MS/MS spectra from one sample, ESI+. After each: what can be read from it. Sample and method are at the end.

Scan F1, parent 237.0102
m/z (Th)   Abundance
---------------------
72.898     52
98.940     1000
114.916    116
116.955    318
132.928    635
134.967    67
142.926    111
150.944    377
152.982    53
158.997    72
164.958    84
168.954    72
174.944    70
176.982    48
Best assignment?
Likely inorganic or metal-containing ion. Retention time: 2.0 min.

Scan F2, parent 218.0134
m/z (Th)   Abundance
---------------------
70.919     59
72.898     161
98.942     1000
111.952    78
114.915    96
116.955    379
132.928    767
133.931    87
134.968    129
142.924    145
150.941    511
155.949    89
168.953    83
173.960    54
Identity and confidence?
Likely inorganic or metal-containing ion. Retention time: 2.1 min.

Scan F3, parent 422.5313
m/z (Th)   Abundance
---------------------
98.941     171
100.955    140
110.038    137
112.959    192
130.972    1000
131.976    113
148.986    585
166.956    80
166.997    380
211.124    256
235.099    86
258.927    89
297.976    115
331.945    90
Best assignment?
Likely inorganic or metal-containing ion. Retention time: 2.2 min.

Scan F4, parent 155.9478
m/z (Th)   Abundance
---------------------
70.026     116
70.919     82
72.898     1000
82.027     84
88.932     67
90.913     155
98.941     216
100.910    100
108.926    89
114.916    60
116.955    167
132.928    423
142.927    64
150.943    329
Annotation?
Likely inorganic or metal-containing ion. Retention time: 2.5 min.

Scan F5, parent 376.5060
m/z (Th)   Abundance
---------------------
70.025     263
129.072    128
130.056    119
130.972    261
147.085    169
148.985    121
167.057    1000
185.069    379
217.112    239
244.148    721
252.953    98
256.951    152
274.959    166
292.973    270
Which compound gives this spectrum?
Likely inorganic or metal-containing ion. A better scan would help confirm this. Retention time: 2.7 min.

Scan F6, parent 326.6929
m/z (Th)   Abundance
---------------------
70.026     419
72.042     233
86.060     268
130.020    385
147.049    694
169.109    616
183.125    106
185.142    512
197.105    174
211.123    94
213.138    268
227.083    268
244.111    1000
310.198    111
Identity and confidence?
Formula: undetermined. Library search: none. Retention time: 2.7 min.

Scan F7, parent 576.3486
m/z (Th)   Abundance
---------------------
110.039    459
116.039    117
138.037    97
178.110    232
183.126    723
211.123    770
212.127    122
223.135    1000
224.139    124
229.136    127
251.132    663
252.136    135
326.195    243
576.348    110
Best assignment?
Candidate ion formulas, none certain: C31H50N3O5S+, score 0.12. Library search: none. Retention time: 2.8 min.

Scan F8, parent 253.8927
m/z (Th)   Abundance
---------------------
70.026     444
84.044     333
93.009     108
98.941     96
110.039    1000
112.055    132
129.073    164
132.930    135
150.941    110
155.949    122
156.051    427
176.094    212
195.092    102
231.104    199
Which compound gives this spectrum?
Formula: undetermined. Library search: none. Retention time: 2.9 min.

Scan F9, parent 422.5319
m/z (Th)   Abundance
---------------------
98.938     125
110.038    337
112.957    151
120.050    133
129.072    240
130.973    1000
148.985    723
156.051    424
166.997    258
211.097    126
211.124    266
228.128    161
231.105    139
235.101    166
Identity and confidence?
Likely inorganic or metal-containing ion. A better scan would help confirm this. Retention time: 3.0 min.

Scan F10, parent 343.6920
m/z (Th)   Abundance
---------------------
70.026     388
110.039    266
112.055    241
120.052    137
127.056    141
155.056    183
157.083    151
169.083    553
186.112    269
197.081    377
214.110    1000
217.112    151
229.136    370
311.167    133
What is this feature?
Formula: undetermined. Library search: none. Retention time: 3.0 min.

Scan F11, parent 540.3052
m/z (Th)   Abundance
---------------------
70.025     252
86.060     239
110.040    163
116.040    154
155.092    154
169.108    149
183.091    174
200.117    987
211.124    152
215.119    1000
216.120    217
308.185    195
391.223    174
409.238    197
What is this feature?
Formula: undetermined. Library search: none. Retention time: 3.0 min.

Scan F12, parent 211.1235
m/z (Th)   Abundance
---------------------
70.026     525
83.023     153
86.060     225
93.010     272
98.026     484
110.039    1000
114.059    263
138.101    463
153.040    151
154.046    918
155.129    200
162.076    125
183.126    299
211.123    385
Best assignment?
Formula: undetermined. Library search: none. Retention time: 3.1 min.

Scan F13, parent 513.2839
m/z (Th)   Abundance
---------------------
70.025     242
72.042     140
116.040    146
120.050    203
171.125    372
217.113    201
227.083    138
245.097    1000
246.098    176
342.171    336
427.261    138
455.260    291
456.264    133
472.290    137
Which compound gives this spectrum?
Formula: undetermined. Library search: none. Retention time: 3.2 min.

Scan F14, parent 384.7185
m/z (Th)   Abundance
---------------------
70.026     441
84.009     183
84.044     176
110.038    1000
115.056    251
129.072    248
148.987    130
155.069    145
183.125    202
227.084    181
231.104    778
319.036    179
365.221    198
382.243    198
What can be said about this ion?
Formula: undetermined. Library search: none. Retention time: 3.4 min.

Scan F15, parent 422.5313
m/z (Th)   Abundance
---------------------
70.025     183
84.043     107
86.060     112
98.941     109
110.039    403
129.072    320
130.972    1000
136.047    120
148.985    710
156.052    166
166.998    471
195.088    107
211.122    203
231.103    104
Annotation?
Likely inorganic or metal-containing ion. A better scan would help confirm this. Retention time: 3.6 min.

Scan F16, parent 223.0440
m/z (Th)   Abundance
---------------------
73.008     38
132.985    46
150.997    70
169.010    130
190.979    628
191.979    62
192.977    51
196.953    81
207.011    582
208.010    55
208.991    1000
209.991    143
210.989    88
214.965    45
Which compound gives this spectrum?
Likely inorganic or metal-containing ion. A better scan would help confirm this. Retention time: 4.0 min.

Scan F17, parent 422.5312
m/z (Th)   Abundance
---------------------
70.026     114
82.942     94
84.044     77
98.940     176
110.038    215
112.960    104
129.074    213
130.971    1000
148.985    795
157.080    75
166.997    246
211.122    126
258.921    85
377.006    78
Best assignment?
Likely inorganic or metal-containing ion. Retention time: 4.1 min.

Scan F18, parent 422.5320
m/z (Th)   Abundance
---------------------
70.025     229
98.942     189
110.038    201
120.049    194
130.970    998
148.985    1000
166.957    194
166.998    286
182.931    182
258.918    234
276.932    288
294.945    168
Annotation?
Likely inorganic or metal-containing ion. Retention time: 4.7 min.

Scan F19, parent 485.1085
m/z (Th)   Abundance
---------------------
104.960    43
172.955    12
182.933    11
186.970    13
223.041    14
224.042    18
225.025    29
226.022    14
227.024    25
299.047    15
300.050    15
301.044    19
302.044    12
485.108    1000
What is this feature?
Likely metal adduct ion. Retention time: 5.7 min.

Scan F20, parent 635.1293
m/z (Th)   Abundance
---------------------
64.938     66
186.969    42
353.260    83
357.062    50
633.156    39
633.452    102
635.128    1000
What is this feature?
Likely inorganic or metal-containing ion. A better scan would help confirm this. Retention time: 5.9 min.

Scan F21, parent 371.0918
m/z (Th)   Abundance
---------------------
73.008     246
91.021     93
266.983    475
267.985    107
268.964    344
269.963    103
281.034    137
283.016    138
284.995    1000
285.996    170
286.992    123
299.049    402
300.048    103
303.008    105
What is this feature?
Likely iron adduct ion: FeC14H23N2O6+. A better scan would help confirm this. Retention time: 6.2 min.

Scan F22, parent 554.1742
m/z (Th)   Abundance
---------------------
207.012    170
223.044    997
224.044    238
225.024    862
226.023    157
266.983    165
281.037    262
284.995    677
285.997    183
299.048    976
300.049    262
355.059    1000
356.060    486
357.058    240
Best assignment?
Formula: undetermined. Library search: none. Retention time: 6.2 min.

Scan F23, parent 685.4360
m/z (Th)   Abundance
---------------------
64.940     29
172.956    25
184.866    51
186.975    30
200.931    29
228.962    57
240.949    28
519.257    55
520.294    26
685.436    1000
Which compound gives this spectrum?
Ion formula probably C42H63NaO4P+. Another ion of the same compound would help confirm this. Retention time: 6.4 min.

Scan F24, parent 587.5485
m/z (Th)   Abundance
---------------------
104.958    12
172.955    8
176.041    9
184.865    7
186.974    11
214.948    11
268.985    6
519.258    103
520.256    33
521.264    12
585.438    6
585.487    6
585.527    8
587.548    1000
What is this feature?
Likely inorganic or metal-containing ion. A better scan would help confirm this. Retention time: 7.1 min.

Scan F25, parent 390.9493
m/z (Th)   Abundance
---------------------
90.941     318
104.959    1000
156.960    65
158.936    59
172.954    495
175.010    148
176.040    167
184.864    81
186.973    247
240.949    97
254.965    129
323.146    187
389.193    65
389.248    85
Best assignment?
Likely inorganic or metal-containing ion. Retention time: 7.4 min.

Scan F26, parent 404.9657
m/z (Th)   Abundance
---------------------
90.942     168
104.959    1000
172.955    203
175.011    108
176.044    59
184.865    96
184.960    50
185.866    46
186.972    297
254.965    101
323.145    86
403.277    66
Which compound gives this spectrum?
Likely inorganic or metal-containing ion. Retention time: 7.5 min.

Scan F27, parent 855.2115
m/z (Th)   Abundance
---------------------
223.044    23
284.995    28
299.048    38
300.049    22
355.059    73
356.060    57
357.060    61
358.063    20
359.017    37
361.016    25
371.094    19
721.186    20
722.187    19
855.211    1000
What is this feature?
Ion formula probably C42H40NaO18+. A better scan would help confirm this. Retention time: 7.5 min.
Annotated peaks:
  223.044 = C7H11O8+
  300.049 = C12H12O9+•
  357.060 = C18H13O8+
  361.016 = C14H10NaO10+
  371.094 = C14H20NaO10+
  721.186 = C38H34NaO13+
  722.187 = C36H34O16+•
  855.211 = C42H40NaO18+ precursor

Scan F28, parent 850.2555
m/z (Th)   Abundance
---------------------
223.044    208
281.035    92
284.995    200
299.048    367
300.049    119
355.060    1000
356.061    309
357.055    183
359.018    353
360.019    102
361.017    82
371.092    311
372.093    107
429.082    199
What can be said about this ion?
Ion formula probably C42H44NO18+. Another ion of the same compound would help confirm this. Retention time: 7.5 min.
Annotated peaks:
  223.044 = C7H11O8+
  281.035 = C5H13O13+
  284.995 = C3H9O15+
  371.092 = C23H15O5+
  429.082 = C21H17O10+

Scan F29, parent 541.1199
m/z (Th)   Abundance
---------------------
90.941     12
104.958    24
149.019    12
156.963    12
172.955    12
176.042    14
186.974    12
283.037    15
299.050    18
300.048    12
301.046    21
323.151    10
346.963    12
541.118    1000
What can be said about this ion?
Likely inorganic or metal-containing ion. A better scan would help confirm this. Retention time: 7.7 min.

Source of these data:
Mass spectrometer: impact HD
Study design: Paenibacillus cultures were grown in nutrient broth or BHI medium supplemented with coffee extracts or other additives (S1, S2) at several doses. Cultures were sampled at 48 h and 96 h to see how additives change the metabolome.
Run type: blank
Study: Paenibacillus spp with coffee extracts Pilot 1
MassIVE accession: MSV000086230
